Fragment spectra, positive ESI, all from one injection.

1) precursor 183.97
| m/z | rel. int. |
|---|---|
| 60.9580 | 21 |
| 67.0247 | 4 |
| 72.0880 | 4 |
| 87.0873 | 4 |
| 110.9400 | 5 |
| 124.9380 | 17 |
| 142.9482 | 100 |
Reads as inorganic or metal-containing ion. Estimated probability 0.80. Eluted at 13.0 min.

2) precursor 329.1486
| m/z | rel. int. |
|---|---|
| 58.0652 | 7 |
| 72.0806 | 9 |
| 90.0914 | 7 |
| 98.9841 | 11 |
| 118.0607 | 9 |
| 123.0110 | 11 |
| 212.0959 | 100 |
Fragments with one fitting formula: 90.0914 C4H12NO+, 72.0806 C4H10N+, 58.0652 C3H8N+. Eluted at 12.9 min.

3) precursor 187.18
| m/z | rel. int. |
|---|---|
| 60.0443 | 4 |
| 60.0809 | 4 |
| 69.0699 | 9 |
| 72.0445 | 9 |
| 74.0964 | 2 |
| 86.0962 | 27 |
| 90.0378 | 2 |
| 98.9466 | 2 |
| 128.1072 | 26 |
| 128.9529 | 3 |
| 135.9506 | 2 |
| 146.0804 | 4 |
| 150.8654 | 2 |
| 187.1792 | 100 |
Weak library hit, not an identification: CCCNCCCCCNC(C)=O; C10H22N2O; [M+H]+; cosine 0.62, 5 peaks. Fragments with one fitting formula: 128.1072 C7H14NO+, 86.0962 C5H12N+, 74.0964 C4H12N+, 72.0445 C3H6NO+, 69.0699 C5H9+, 60.0809 C3H10N+, 60.0443 C2H6NO+. Possible markers: 86.0962 (leucine or isoleucine immonium). Eluted at 13.0 min.

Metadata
Sample origin: Homo sapiens
Mass spectrometer: Q Exactive
Clinical group: resistant hypertension patients
Method: pHILIC, Q Exactive, positive mode MS/MS
Smoking: Smoker
Extract: chloroform/methanol/water (1:3:1)
Material: urine
Study: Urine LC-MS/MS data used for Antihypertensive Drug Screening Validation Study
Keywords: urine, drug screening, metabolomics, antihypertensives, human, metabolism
